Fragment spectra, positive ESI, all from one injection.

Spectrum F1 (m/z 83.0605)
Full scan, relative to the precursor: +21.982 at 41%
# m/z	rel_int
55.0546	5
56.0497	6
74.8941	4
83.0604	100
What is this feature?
Ion C4H7N2+, likely [M+H]+ of C4H6N2; structure open. Retention time: 832 s. Energy setting: 30.

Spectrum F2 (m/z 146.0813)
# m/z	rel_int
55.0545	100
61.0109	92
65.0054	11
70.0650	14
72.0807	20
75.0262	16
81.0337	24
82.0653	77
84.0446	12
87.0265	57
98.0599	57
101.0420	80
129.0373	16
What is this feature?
Tentatively N-Isobutyrylglycine, CC(C)C(=O)NCC(=O)O or a related isomer (C6H11NO3, [M+H]+). (p = 0.66) The spectrum may be mixed. Retention time: 832 s. Energy setting: 30.
Peak formulas, by exact mass: 55.0545 = C4H7+; 70.0650 = C4H8N+; 72.0807 = C4H10N+; 81.0337 = C5H5O+; 82.0653 = C5H8N+; 84.0446 = C4H6NO+; 98.0599 = C5H8NO+
Structure candidates for C6H11NO3 [M+H]+, most likely first: N-Isobutyrylglycine, CC(C)C(=O)NCC(=O)O 27%; O=C(O)C1CCC(O)CN1 4%; none of these 69%

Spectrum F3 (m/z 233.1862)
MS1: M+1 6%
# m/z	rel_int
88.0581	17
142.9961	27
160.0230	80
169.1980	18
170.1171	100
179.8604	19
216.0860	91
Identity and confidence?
Ion formula probably C11H25N2O3+. Some main peaks are unassigned, so the spectrum may be mixed. Retention time: 833 s. Energy setting: 30.

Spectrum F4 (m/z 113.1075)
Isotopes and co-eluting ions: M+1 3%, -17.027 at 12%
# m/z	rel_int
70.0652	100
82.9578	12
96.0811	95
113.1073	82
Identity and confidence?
Ion C6H13N2+, likely [M+H]+ of C6H12N2; structure open. (p = 0.90). Retention time: 833 s. Energy setting: 30.
Peak formulas, by exact mass: 70.0652 = C4H8N+; 96.0811 = C6H10N+; 113.1073 = C6H13N2+ (precursor)

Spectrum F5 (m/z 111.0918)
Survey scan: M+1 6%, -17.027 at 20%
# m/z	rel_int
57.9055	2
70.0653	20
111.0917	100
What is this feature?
Composition C6H11N2+; not identified further. This scan alone may not settle the call. (p = 0.98). Retention time: 833 s. Energy setting: 30.
Peak formulas, by exact mass: 70.0653 = C4H8N+; 111.0917 = C6H11N2+ (precursor)

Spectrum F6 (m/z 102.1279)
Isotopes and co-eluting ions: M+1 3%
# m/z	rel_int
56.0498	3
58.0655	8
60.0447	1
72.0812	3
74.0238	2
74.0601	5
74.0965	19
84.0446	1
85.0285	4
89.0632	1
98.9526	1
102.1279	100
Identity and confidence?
[M+H]+ of C6H15N, probably Triethylamine, CCN(CC)CC. (p = 0.73). Retention time: 833 s. Energy setting: 30.
Peak formulas, by exact mass: 58.0655 = C3H8N+; 72.0812 = C4H10N+; 74.0965 = C4H12N+; 102.1279 = C6H16N+ (precursor)
Structure candidates for C6H15N [M+H]+, most likely first: Triethylamine, CCN(CC)CC 73%; none of these 27%

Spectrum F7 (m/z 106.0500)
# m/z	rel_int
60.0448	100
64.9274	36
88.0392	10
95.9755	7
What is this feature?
Tentatively SERINE, NC(CO)C(=O)O (C3H7NO3, [M+H]+). Class: Carboxylic acids and derivatives. (p = 0.61). Retention time: 834 s. Energy setting: 30.
Peak formulas, by exact mass: 60.0448 = C2H6NO+; 88.0392 = C3H6NO2+
Structure candidates for C3H7NO3 [M+H]+, most likely first: SERINE, NC(CO)C(=O)O 61%; none of these 39%

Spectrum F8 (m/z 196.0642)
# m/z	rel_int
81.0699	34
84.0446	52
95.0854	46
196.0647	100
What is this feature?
[M+H]+ of C6H13NO4S, probably MES, O=S(=O)(O)CCN1CCOCC1. This scan alone may not settle the call. (p = 0.88) The spectrum may be mixed. Retention time: 835 s. Energy setting: 30.
Peak formulas, by exact mass: 81.0699 = C6H9+; 84.0446 = C4H6NO+; 196.0647 = C6H14NO4S+ (precursor)
Structure candidates for C6H13NO4S [M+H]+, most likely first: MES, O=S(=O)(O)CCN1CCOCC1 88%; none of these 12%

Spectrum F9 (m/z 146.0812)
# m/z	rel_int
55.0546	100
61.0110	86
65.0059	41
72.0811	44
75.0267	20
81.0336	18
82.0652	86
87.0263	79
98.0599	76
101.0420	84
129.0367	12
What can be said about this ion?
Tentatively N-Isobutyrylglycine, CC(C)C(=O)NCC(=O)O or a related isomer (C6H11NO3, [M+H]+). (p = 0.66) The spectrum may be mixed. Retention time: 836 s. Energy setting: 30.
Peak formulas, by exact mass: 55.0546 = C4H7+; 72.0811 = C4H10N+; 81.0336 = C5H5O+; 82.0652 = C5H8N+; 98.0599 = C5H8NO+
Structure candidates for C6H11NO3 [M+H]+, most likely first: N-Isobutyrylglycine, CC(C)C(=O)NCC(=O)O 27%; O=C(O)C1CCC(O)CN1 4%; none of these 69%

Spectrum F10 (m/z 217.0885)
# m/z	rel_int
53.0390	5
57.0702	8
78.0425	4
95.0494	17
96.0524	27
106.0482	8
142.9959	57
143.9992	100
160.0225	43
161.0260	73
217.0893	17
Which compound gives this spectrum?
Reads as magnesium adduct ion (MgC4H16N3O4Na+). (p = 0.55). Retention time: 836 s. Energy setting: 30.

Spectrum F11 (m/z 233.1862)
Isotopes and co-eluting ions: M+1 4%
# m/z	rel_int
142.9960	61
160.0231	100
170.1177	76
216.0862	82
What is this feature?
Ion formula probably C11H25N2O3+. Some main peaks are unassigned, so the spectrum may be mixed. Retention time: 836 s. Energy setting: 30.

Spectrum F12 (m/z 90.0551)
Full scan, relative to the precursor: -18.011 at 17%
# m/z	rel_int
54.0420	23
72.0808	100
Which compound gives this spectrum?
Composition C3H8NO2+; not identified further. This scan alone may not settle the call. Some main peaks are unassigned, so the spectrum may be mixed. Retention time: 836 s. Energy setting: 30.

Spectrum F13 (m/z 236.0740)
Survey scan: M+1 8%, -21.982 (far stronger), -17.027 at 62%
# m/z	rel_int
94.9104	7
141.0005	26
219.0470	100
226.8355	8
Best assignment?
Ion formula probably C12H14NO2S+. (p = 0.55). Retention time: 837 s. Energy setting: 30.
Peak formulas, by exact mass: 141.0005 = C6H5O2S+; 219.0470 = C12H11O2S+

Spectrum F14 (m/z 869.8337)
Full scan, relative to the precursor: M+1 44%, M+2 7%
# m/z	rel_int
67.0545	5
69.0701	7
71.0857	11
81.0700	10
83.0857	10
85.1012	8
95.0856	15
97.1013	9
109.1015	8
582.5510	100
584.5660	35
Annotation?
Small ions: 109.1015 C8H13+, 97.1013 C7H13+, 95.0856 C7H11+, 85.1012 C6H13+, 83.0857 C6H11+, 81.0700 C6H9+, 71.0857 C5H11+, 69.0701 C5H9+, 67.0545 C5H7+. Retention time: 837 s. Energy setting: 30.

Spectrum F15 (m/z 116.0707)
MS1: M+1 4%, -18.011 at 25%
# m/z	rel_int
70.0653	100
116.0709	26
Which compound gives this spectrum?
Ion C5H10NO2+, likely [M+H]+ of C5H9NO2; structure open. (p = 0.78). Retention time: 837 s. Energy setting: 30.
Peak formulas, by exact mass: 70.0653 = C4H8N+; 116.0709 = C5H10NO2+ (precursor)
Structure candidates for C5H9NO2 [M+H]+, most likely first: Proline, O=C(O)C1CCCN1 36%; none of these 64%

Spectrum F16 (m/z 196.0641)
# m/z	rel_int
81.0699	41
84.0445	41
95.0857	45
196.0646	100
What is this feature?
Ion formula probably C6H14NO4S+. This scan alone may not settle the call. (p = 0.87) The spectrum may be mixed. Retention time: 838 s. Energy setting: 30.
Peak formulas, by exact mass: 81.0699 = C6H9+; 84.0445 = C4H6NO+; 196.0646 = C6H14NO4S+ (precursor)

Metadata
Organism: Arabidopsis thaliana
Instrument: Thermo Q Exactive HF hybrid Orbitrap
Method: HILIC amide, positive mode
Material: plant tissue
Project: Arabidopsis Nit1 knockout metabolomics
Repository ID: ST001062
